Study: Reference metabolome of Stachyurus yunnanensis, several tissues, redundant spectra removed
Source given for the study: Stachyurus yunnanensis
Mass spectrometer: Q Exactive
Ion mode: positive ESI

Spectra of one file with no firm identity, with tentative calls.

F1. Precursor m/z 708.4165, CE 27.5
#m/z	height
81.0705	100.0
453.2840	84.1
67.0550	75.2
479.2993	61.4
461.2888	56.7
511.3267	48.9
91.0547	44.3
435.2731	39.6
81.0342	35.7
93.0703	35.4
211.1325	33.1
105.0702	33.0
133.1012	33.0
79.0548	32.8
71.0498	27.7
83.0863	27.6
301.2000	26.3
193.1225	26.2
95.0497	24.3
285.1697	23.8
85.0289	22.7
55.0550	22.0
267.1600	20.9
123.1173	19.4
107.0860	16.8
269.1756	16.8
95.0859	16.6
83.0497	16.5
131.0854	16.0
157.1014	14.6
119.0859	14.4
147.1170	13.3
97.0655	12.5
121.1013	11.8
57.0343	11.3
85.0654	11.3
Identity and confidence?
Best ion formula, uncertain: C34H62NO14+.
Assigned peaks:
- 55.0550 = C4H7+
- 57.0343 = C3H5O+
- 67.0550 = C5H7+
- 71.0498 = C4H7O+
- 79.0548 = C6H7+
- 81.0342 = C5H5O+
- 81.0705 = C6H9+
- 83.0497 = C5H7O+
- 83.0863 = C6H11+
- 85.0289 = C4H5O2+
- 85.0654 = C5H9O+
- 91.0547 = C7H7+
- 93.0703 = C7H9+
- 95.0497 = C6H7O+
- 95.0859 = C7H11+
- 97.0655 = C6H9O+
- 105.0702 = C8H9+
- 107.0860 = C8H11+
- 119.0859 = C9H11+
- 121.1013 = C9H13+
- 123.1173 = C9H15+
- 131.0854 = C10H11+
- 133.1012 = C10H13+
- 147.1170 = C11H15+
- 157.1014 = C12H13+
- 193.1225 = C12H17O2+
- 211.1325 = C12H19O3+
- 267.1600 = C15H23O4+
- 269.1756 = C15H25O4+
- 285.1697 = C15H25O5+
- 453.2840 = C25H41O7+
- 511.3267 = C28H47O8+

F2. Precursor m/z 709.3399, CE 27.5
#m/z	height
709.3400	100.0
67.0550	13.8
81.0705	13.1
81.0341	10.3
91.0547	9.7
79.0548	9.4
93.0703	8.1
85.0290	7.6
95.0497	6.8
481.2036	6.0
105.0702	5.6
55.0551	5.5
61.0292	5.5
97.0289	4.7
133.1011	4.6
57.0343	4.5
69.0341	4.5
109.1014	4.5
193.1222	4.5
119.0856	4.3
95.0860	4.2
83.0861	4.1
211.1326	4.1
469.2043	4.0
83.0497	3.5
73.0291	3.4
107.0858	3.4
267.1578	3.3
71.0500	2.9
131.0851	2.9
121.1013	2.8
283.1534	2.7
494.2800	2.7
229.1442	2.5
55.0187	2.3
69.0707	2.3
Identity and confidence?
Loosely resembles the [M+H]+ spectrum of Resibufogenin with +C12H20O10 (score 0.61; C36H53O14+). Ranked ion formulas (unconfirmed): C34H54NaO14+ (score 0.23, explains 87%). Low-mass fragments fit 133.1011 C10H13+, 131.0851 C10H11+, 121.1013 C9H13+, 119.0856 C9H11+, 109.1014 C8H13+, 107.0858 C8H11+, 105.0702 C8H9+, 97.0289 C5H5O2+, 95.0860 C7H11+, 95.0497 C6H7O+, 93.0703 C7H9+, 91.0547 C7H7+, 85.0290 C4H5O2+, 83.0861 C6H11+, 83.0497 C5H7O+, 81.0705 C6H9+, 81.0341 C5H5O+, 79.0548 C6H7+, 73.0291 C3H5O2+, 69.0341 C4H5O+, 67.0550 C5H7+.

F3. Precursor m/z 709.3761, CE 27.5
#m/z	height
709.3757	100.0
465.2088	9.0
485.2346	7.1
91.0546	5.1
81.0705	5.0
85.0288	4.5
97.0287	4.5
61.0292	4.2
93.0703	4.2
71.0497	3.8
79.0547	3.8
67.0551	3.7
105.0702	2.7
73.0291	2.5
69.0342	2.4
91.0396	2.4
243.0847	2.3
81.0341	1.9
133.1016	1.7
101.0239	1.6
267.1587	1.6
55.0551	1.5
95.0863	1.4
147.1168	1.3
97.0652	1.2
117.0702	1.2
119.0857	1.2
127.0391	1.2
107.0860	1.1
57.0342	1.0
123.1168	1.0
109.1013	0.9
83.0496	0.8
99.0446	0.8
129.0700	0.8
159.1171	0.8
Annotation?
Best ion formula, uncertain: C35H58NaO13+.
Assigned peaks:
- 55.0551 = C4H7+
- 57.0342 = C3H5O+
- 61.0292 = C2H5O2+
- 67.0551 = C5H7+
- 69.0342 = C4H5O+
- 71.0497 = C4H7O+
- 73.0291 = C3H5O2+
- 79.0547 = C6H7+
- 81.0341 = C5H5O+
- 81.0705 = C6H9+
- 83.0496 = C5H7O+
- 85.0288 = C4H5O2+
- 91.0396 = C3H7O3+
- 91.0546 = C7H7+
- 93.0703 = C7H9+
- 95.0863 = C7H11+
- 97.0287 = C5H5O2+
- 97.0652 = C6H9O+
- 99.0446 = C5H7O2+
- 101.0239 = C4H5O3+
- 105.0702 = C8H9+
- 107.0860 = C8H11+
- 109.1013 = C8H13+
- 117.0702 = C9H9+
- 119.0857 = C9H11+
- 123.1168 = C9H15+
- 127.0391 = C6H7O3+
- 129.0700 = C10H9+
- 133.1016 = C10H13+
- 147.1168 = C11H15+
- 159.1171 = C12H15+
- 243.0847 = C9H16NaO6+
- 267.1587 = C15H23O4+
- 465.2088 = C22H34NaO9+
- 485.2346 = C22H38NaO10+
- 709.3757 = C35H58NaO13+ precursor

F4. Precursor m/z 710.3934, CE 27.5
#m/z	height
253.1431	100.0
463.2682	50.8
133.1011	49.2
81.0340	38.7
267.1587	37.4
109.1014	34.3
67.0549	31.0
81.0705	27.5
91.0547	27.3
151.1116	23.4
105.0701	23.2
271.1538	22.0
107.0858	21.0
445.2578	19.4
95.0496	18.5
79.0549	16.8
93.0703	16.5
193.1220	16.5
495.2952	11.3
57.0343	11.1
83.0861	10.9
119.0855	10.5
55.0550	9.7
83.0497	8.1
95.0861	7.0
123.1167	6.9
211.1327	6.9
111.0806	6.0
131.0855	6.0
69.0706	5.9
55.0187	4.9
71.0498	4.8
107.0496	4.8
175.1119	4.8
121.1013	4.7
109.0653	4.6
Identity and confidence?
Best ion formula, uncertain: C33H60NO15+.
Assigned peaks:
- 55.0187 = C3H3O+
- 55.0550 = C4H7+
- 57.0343 = C3H5O+
- 67.0549 = C5H7+
- 69.0706 = C5H9+
- 71.0498 = C4H7O+
- 79.0549 = C6H7+
- 81.0340 = C5H5O+
- 81.0705 = C6H9+
- 83.0497 = C5H7O+
- 83.0861 = C6H11+
- 91.0547 = C7H7+
- 93.0703 = C7H9+
- 95.0496 = C6H7O+
- 95.0861 = C7H11+
- 105.0701 = C8H9+
- 107.0496 = C7H7O+
- 107.0858 = C8H11+
- 109.0653 = C7H9O+
- 109.1014 = C8H13+
- 111.0806 = C7H11O+
- 119.0855 = C9H11+
- 121.1013 = C9H13+
- 123.1167 = C9H15+
- 131.0855 = C10H11+
- 133.1011 = C10H13+
- 151.1116 = C10H15O+
- 175.1119 = C12H15O+
- 193.1220 = C12H17O2+
- 211.1327 = C12H19O3+
- 253.1431 = C14H21O4+
- 267.1587 = C15H23O4+
- 271.1538 = C14H23O5+

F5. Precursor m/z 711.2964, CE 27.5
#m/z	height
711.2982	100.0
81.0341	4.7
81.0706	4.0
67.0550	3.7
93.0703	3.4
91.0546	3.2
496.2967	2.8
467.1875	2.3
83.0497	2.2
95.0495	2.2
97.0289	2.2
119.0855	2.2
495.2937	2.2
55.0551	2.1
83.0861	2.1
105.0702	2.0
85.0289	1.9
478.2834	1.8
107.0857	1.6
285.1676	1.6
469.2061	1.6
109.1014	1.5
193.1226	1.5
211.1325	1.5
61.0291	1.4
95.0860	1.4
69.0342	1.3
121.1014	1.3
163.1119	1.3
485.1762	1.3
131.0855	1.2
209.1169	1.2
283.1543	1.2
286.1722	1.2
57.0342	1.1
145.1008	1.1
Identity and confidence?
Low-mass fragments fit 163.1119 C11H15O+, 145.1008 C11H13+, 131.0855 C10H11+, 121.1014 C9H13+, 119.0855 C9H11+, 109.1014 C8H13+, 107.0857 C8H11+, 105.0702 C8H9+, 97.0289 C5H5O2+, 95.0860 C7H11+, 95.0495 C6H7O+, 93.0703 C7H9+, 91.0546 C7H7+, 85.0289 C4H5O2+, 83.0861 C6H11+, 83.0497 C5H7O+, 81.0706 C6H9+, 81.0341 C5H5O+, 69.0342 C4H5O+, 61.0291 C2H5O2+, 57.0342 C3H5O+.

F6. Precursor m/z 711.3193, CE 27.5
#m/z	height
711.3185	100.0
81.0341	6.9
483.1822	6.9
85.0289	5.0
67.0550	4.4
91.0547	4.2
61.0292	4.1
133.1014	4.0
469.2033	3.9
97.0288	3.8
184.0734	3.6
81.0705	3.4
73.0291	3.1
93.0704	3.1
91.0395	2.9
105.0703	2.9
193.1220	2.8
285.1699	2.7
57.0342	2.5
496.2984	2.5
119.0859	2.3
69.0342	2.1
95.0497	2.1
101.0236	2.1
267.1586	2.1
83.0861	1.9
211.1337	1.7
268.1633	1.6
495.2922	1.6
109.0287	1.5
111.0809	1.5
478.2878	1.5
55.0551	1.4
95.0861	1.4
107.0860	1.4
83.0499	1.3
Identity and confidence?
Ranked ion formulas (unconfirmed): C30H51N2O17+ (score 0.09, explains 95%). Low-mass fragments fit 133.1014 C10H13+, 119.0859 C9H11+, 111.0809 C7H11O+, 109.0287 C6H5O2+, 107.0860 C8H11+, 105.0703 C8H9+, 101.0236 C4H5O3+, 97.0288 C5H5O2+, 95.0861 C7H11+, 95.0497 C6H7O+, 93.0704 C7H9+, 91.0547 C7H7+, 91.0395 C3H7O3+, 85.0289 C4H5O2+, 83.0861 C6H11+, 83.0499 C5H7O+, 81.0705 C6H9+, 81.0341 C5H5O+, 73.0291 C3H5O2+, 69.0342 C4H5O+, 67.0550 C5H7+, 57.0342 C3H5O+.

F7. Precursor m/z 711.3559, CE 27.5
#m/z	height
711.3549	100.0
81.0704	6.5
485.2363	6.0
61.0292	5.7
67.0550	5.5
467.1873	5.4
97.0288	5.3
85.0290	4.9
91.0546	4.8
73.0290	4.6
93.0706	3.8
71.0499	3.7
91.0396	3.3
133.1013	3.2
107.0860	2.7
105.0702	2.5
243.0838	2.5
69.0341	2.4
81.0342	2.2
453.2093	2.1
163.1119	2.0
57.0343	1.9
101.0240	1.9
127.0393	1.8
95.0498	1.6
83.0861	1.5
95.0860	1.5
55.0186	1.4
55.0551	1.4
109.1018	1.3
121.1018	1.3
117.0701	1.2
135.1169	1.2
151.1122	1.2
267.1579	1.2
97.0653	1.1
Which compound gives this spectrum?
C34H56NaO14+; most likely C34H56O14 as [M+Na]+. No structure assigned.
Assigned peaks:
- 55.0186 = C3H3O+
- 55.0551 = C4H7+
- 57.0343 = C3H5O+
- 61.0292 = C2H5O2+
- 67.0550 = C5H7+
- 69.0341 = C4H5O+
- 71.0499 = C4H7O+
- 73.0290 = C3H5O2+
- 81.0342 = C5H5O+
- 81.0704 = C6H9+
- 83.0861 = C6H11+
- 85.0290 = C4H5O2+
- 91.0396 = C3H7O3+
- 91.0546 = C7H7+
- 93.0706 = C7H9+
- 95.0498 = C6H7O+
- 95.0860 = C7H11+
- 97.0288 = C5H5O2+
- 97.0653 = C6H9O+
- 101.0240 = C4H5O3+
- 105.0702 = C8H9+
- 107.0860 = C8H11+
- 109.1018 = C8H13+
- 117.0701 = C9H9+
- 121.1018 = C9H13+
- 127.0393 = C6H7O3+
- 133.1013 = C10H13+
- 135.1169 = C10H15+
- 151.1122 = C10H15O+
- 163.1119 = C11H15O+
- 243.0838 = C9H16NaO6+
- 267.1579 = C13H24NaO4+
- 453.2093 = C21H34NaO9+
- 485.2363 = C22H38NaO10+
- 711.3549 = C34H56NaO14+ precursor

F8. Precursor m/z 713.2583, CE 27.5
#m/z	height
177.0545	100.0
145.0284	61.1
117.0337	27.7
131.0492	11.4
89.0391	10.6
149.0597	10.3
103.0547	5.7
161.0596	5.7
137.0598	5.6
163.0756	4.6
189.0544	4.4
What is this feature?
[M+H]+ of C40H40O12; a weak lead is Boehmenan, COc1cc(C=CC(=O)OCCCc2cc(OC)c3c(c2)C(COC(=O)C=Cc2ccc(O)c(OC)c2)C(c2ccc(O)c(OC)c2)O3)ccc1O or something close to it.
Assigned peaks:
- 89.0391 = C7H5+
- 103.0547 = C8H7+
- 117.0337 = C8H5O+
- 131.0492 = C9H7O+
- 137.0598 = C8H9O2+
- 145.0284 = C9H5O2+
- 149.0597 = C9H9O2+
- 161.0596 = C10H9O2+
- 163.0756 = C10H11O2+
- 177.0545 = C10H9O3+
- 189.0544 = C11H9O3+
Candidates, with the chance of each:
- COc1cc(C=CC(=O)OCCCc2ccc(OC)c3c2C(COC(=O)C=Cc2ccc(O)c(OC)c2)C(c2ccc(O)c(OC)c2)O3)ccc1O as [M+H]+, p=0.15
- Boehmenan, COc1cc(C=CC(=O)OCCCc2cc(OC)c3c(c2)C(COC(=O)C=Cc2ccc(O)c(OC)c2)C(c2ccc(O)c(OC)c2)O3)ccc1O as [M+H]+, p=0.13
- Erythro-carolignan E, COc1cc(C=CC(=O)OCCCc2ccc(OC(COC(=O)C=Cc3ccc(O)c(OC)c3)C(O)c3ccc(O)c(OC)c3)c(OC)c2)ccc1O as [M+H-H2O]+, p=0.04
- not listed, p=0.68

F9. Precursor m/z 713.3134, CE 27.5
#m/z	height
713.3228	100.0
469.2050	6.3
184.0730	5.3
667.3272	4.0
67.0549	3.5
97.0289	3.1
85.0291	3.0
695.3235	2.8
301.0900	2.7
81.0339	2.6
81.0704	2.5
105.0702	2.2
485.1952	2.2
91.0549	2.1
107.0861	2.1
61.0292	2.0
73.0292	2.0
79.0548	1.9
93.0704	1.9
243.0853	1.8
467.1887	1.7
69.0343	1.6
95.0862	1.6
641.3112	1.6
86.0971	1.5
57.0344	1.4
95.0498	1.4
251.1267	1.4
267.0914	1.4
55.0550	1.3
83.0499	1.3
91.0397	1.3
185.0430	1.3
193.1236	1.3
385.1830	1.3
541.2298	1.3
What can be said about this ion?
Low-mass fragments fit 107.0861 C8H11+, 105.0702 C8H9+, 97.0289 C5H5O2+, 95.0862 C7H11+, 95.0498 C6H7O+, 93.0704 C7H9+, 91.0549 C7H7+, 91.0397 C3H7O3+, 86.0971 C5H12N+, 85.0291 C4H5O2+, 83.0499 C5H7O+, 81.0704 C6H9+, 81.0339 C5H5O+, 79.0548 C6H7+, 67.0549 C5H7+.

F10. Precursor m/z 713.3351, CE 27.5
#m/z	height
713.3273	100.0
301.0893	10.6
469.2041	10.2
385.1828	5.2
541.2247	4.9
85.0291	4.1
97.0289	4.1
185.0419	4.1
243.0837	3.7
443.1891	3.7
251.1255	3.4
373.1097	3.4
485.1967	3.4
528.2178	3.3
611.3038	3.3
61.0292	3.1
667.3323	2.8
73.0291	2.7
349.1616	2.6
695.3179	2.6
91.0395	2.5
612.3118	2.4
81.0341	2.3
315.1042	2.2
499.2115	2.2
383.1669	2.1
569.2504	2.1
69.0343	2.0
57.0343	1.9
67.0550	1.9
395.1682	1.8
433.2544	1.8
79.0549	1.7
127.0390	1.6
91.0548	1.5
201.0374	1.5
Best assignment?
Ranked ion formulas (unconfirmed): C33H54NaO15+ (score 0.20, explains 87%). Losses from the precursor: CH2O2 to 667.3323. Low-mass fragments fit 127.0390 C6H7O3+, 97.0289 C5H5O2+, 91.0548 C7H7+, 91.0395 C3H7O3+, 85.0291 C4H5O2+, 81.0341 C5H5O+, 79.0549 C6H7+, 73.0291 C3H5O2+.

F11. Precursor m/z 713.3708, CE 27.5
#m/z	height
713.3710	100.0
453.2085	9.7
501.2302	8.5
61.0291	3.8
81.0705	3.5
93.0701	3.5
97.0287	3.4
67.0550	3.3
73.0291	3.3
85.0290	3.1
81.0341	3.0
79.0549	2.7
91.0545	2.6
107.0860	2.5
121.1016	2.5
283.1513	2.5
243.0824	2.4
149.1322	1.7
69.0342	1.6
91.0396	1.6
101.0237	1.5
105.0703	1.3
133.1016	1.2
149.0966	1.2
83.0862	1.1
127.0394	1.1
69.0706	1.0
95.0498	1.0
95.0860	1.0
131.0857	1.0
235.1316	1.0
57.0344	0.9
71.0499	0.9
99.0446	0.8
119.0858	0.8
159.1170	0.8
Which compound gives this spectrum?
Best ion formula, uncertain: C34H58NaO14+.
Assigned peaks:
- 57.0344 = C3H5O+
- 61.0291 = C2H5O2+
- 67.0550 = C5H7+
- 69.0342 = C4H5O+
- 69.0706 = C5H9+
- 71.0499 = C4H7O+
- 73.0291 = C3H5O2+
- 79.0549 = C6H7+
- 81.0341 = C5H5O+
- 81.0705 = C6H9+
- 83.0862 = C6H11+
- 85.0290 = C4H5O2+
- 91.0396 = C3H7O3+
- 91.0545 = C7H7+
- 93.0701 = C7H9+
- 95.0498 = C6H7O+
- 95.0860 = C7H11+
- 97.0287 = C5H5O2+
- 99.0446 = C5H7O2+
- 101.0237 = C4H5O3+
- 105.0703 = C8H9+
- 107.0860 = C8H11+
- 119.0858 = C9H11+
- 121.1016 = C9H13+
- 127.0394 = C6H7O3+
- 131.0857 = C10H11+
- 133.1016 = C10H13+
- 149.0966 = C10H13O+
- 149.1322 = C11H17+
- 159.1170 = C12H15+
- 235.1316 = C12H20NaO3+
- 283.1513 = C13H24NaO5+
- 453.2085 = C21H34NaO9+
- 501.2302 = C22H38NaO11+
- 713.3710 = C34H58NaO14+ precursor

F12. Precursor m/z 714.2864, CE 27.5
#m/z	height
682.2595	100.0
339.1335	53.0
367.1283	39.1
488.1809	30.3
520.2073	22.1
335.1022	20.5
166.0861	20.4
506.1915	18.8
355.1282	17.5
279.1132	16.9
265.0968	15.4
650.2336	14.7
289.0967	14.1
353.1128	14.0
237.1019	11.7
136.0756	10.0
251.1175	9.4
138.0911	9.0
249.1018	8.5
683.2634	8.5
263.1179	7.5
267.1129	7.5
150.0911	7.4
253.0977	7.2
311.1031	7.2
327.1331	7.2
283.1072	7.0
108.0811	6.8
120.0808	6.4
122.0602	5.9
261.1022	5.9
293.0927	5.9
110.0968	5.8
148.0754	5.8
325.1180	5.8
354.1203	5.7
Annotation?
C35H44N3O13+; most likely C35H43N3O13 as [M+H]+. No structure assigned.
Assigned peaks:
- 108.0811 = C7H10N+
- 110.0968 = C7H12N+
- 120.0808 = C8H10N+
- 122.0602 = C7H8NO+
- 136.0756 = C8H10NO+
- 138.0911 = C8H12NO+
- 148.0754 = C9H10NO+
- 150.0911 = C9H12NO+
- 166.0861 = C9H12NO2+
- 237.1019 = C15H13N2O+
- 249.1018 = C16H13N2O+
- 251.1175 = C16H15N2O+
- 253.0977 = C15H13N2O2+
- 261.1022 = C17H13N2O+
- 263.1179 = C17H15N2O+
- 265.0968 = C16H13N2O2+
- 267.1129 = C16H15N2O2+
- 279.1132 = C17H15N2O2+
- 283.1072 = C16H15N2O3+
- 289.0967 = C18H13N2O2+
- 293.0927 = C17H13N2O3+
- 311.1031 = C17H15N2O4+
- 325.1180 = C18H17N2O4+
- 327.1331 = C18H19N2O4+
- 335.1022 = C19H15N2O4+
- 339.1335 = C19H19N2O4+
- 353.1128 = C19H17N2O5+
- 355.1282 = C19H19N2O5+
- 367.1283 = C20H19N2O5+
- 488.1809 = C27H26N3O6+
- 506.1915 = C27H28N3O7+
- 520.2073 = C28H30N3O7+
- 650.2336 = C33H36N3O11+
- 682.2595 = C34H40N3O12+

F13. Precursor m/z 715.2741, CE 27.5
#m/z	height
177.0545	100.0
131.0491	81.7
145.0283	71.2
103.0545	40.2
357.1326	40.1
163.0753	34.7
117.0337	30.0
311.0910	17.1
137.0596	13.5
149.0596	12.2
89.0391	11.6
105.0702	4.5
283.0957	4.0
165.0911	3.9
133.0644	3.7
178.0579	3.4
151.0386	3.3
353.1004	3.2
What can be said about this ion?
Best ion formula, uncertain: C40H43O12+.
Assigned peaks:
- 89.0391 = C7H5+
- 103.0545 = C8H7+
- 105.0702 = C8H9+
- 117.0337 = C8H5O+
- 131.0491 = C9H7O+
- 137.0596 = C8H9O2+
- 145.0283 = C9H5O2+
- 149.0596 = C9H9O2+
- 163.0753 = C10H11O2+
- 177.0545 = C10H9O3+
- 283.0957 = C17H15O4+
- 311.0910 = C18H15O5+
- 357.1326 = C20H21O6+

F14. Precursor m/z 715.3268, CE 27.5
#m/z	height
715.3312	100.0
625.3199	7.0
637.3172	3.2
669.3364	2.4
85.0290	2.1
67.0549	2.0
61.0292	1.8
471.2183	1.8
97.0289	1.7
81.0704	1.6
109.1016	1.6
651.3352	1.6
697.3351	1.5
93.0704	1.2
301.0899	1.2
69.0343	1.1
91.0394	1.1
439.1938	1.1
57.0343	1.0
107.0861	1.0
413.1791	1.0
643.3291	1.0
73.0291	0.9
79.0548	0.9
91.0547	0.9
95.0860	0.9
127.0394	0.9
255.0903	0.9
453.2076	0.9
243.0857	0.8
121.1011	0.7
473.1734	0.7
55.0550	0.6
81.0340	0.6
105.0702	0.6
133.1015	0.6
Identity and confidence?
Low-mass fragments fit 133.1015 C10H13+, 127.0394 C6H7O3+, 121.1011 C9H13+, 109.1016 C8H13+, 107.0861 C8H11+, 105.0702 C8H9+, 97.0289 C5H5O2+, 95.0860 C7H11+, 93.0704 C7H9+, 91.0547 C7H7+, 91.0394 C3H7O3+, 85.0290 C4H5O2+, 81.0704 C6H9+, 81.0340 C5H5O+, 79.0548 C6H7+, 73.0291 C3H5O2+, 67.0549 C5H7+.

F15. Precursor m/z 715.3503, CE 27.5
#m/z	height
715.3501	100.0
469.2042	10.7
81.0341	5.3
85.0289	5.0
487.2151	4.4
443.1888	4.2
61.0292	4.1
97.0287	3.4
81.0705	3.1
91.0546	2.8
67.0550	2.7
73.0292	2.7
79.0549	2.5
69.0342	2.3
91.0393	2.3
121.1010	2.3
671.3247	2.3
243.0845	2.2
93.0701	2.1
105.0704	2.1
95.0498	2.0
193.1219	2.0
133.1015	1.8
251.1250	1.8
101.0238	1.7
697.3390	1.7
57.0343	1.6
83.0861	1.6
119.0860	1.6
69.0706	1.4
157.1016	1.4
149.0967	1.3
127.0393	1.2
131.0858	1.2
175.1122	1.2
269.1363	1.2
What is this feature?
Best ion formula, uncertain: C33H56NaO15+.
Assigned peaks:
- 57.0343 = C3H5O+
- 61.0292 = C2H5O2+
- 67.0550 = C5H7+
- 69.0342 = C4H5O+
- 69.0706 = C5H9+
- 73.0292 = C3H5O2+
- 79.0549 = C6H7+
- 81.0341 = C5H5O+
- 81.0705 = C6H9+
- 83.0861 = C6H11+
- 85.0289 = C4H5O2+
- 91.0393 = C3H7O3+
- 91.0546 = C7H7+
- 93.0701 = C7H9+
- 95.0498 = C6H7O+
- 97.0287 = C5H5O2+
- 101.0238 = C4H5O3+
- 105.0704 = C8H9+
- 119.0860 = C9H11+
- 121.1010 = C9H13+
- 127.0393 = C6H7O3+
- 131.0858 = C10H11+
- 133.1015 = C10H13+
- 149.0967 = C10H13O+
- 157.1016 = C12H13+
- 175.1122 = C12H15O+
- 193.1219 = C12H17O2+
- 243.0845 = C9H16NaO6+
- 251.1250 = C12H20NaO4+
- 269.1363 = C12H22NaO5+
- 443.1888 = C19H32NaO10+
- 469.2042 = C21H34NaO10+
- 487.2151 = C21H36NaO11+
- 671.3247 = C31H52NaO14+
- 697.3390 = C33H54NaO14+
- 715.3501 = C33H56NaO15+ precursor
